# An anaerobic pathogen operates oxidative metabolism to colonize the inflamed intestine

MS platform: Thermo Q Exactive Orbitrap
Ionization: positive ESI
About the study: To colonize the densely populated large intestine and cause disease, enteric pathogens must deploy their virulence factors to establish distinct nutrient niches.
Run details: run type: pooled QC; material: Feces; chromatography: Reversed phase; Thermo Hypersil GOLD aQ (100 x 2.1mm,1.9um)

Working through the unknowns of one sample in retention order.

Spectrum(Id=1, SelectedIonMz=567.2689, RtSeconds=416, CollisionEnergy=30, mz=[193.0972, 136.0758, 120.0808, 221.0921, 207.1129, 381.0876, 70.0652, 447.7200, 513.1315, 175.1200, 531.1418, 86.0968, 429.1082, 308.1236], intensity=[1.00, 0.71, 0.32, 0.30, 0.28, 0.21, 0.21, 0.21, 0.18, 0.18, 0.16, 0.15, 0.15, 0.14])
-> Low-mass fragments fit 136.0758 C8H10NO+, 120.0808 C8H10N+, 86.0968 C5H12N+, 70.0652 C4H8N+. Often a marker: 136.0758 (tyrosine immonium), 120.0808 (phenylalanine immonium), 86.0968 (leucine or isoleucine immonium); isomers are possible. The spectrum may be mixed.

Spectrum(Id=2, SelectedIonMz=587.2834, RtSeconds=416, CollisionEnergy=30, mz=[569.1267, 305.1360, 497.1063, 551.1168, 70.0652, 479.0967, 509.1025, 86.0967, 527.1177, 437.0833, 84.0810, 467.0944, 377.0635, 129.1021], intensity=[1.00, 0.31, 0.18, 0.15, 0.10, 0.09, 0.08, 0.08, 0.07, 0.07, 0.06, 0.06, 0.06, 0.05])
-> Low-mass fragments fit 86.0967 C5H12N+, 84.0810 C5H10N+, 70.0652 C4H8N+. The spectrum may be mixed.

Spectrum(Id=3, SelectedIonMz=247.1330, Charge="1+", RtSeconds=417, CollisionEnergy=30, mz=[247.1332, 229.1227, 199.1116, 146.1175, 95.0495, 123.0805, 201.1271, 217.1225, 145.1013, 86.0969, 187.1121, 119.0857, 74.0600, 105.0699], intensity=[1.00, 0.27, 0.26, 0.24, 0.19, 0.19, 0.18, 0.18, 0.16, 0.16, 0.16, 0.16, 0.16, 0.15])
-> Precursor loses H2O to 229.1227, CH2O to 217.1225, CH2O2 to 201.1271, C2H4O2 to 187.1121. Low-mass fragments fit 145.1013 C11H13+, 123.0805 C8H11O+, 119.0857 C9H11+, 105.0699 C8H9+, 95.0495 C6H7O+, 86.0969 C5H12N+, 74.0600 C3H8NO+. Often a marker: 86.0969 (leucine or isoleucine immonium); isomers are possible.

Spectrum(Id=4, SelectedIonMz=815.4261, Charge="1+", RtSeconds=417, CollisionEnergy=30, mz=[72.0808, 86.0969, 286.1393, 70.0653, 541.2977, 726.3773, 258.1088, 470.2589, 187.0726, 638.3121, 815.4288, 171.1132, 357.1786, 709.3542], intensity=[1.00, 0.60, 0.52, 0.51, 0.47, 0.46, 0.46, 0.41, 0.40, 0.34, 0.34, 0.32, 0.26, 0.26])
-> Ion formula probably C34H59N10O13+.
Peak formulas, by exact mass: 70.0653 = C4H8N+ | 72.0808 = C4H10N+ | 86.0969 = C5H12N+ | 171.1132 = C8H15N2O2+ | 187.0726 = C8H7N6+ | 258.1088 = C10H16N3O5+ | 286.1393 = C12H20N3O5+ | 357.1786 = C16H21N8O2+ | 638.3121 = C23H44N9O12+ | 726.3773 = C31H52N9O11+ | 815.4288 = precursor

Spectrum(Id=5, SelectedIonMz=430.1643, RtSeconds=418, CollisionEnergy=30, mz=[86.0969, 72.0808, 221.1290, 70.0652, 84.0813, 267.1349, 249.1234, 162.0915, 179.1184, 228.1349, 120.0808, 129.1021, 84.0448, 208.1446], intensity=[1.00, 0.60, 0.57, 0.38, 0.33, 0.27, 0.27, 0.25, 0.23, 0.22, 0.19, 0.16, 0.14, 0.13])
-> Ranked ion formulas (unconfirmed): C18H28N3O7S+ (score 0.79, explains 97%). The first would be C18H27N3O7S as [M+H]+. Assuming C18H28N3O7S+: fragment formulas: 267.1349 C13H19N2O4+, 249.1234 C13H17N2O3+, 228.1349 C10H18N3O3+, 221.1290 C12H17N2O2+, 208.1446 C11H18N3O+, 179.1184 C10H15N2O+, 162.0915 C10H12NO+, 129.1021 C6H13N2O+, 120.0808 C8H10N+, 86.0969 C5H12N+, 84.0813 C5H10N+, 84.0448 C4H6NO+, 72.0808 C4H10N+, 70.0652 C4H8N+. The spectrum may be mixed.

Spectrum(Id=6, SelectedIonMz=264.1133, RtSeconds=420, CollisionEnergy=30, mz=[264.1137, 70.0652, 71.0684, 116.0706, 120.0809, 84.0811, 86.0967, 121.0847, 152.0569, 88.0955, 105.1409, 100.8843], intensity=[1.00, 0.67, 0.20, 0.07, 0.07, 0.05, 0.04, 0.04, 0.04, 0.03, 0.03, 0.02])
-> Ion formula probably C16H14N3O+.
Peak formulas, by exact mass: 70.0652 = C4H8N+ | 120.0809 = C8H10N+ | 264.1137 = precursor

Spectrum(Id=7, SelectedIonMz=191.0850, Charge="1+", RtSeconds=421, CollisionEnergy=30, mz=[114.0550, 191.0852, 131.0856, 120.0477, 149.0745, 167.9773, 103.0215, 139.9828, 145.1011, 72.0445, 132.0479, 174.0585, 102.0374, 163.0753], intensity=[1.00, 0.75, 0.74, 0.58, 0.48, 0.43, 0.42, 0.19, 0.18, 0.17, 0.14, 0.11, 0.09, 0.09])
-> Ion C7H15N2O2S+, likely [M+H]+ of C7H14N2O2S; structure open.
Peak formulas, by exact mass: 72.0445 = C3H6NO+ | 102.0374 = C4H8NS+ | 103.0215 = C4H7OS+ | 114.0550 = C5H8NO2+ | 120.0477 = C4H10NOS+ | 132.0479 = C5H10NOS+ | 149.0745 = C5H13N2OS+ | 174.0585 = C7H12NO2S+ | 191.0852 = precursor
Possible structures for C7H14N2O2S [M+H]+ (probability): S-[2-(3-aminopropanoylamino)ethyl] ethanethioate, CC(=O)SCCNC(=O)CCN, p=38% | CC(=O)NCCC(=O)SCCN (in silico), p=4% | none of these, p=58%

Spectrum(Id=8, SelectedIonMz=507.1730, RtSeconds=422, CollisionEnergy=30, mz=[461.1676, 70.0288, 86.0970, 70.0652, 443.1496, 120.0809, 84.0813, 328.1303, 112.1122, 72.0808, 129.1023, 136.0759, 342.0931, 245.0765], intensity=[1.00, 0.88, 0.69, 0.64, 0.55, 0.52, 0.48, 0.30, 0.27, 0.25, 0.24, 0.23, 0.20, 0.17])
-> Precursor loses CH2O2 to 461.1676. Low-mass fragments fit 136.0759 C8H10NO+, 129.1023 C6H13N2O+, 120.0809 C8H10N+, 112.1122 C7H14N+, 86.0970 C5H12N+, 84.0813 C5H10N+, 72.0808 C4H10N+, 70.0652 C4H8N+, 70.0288 C3H4NO+. Often a marker: 136.0759 (tyrosine immonium), 120.0809 (phenylalanine immonium), 86.0970 (leucine or isoleucine immonium); isomers are possible. Ranked ion formulas (unconfirmed): C22H27N4O10+ (score 0.12, explains 87%).
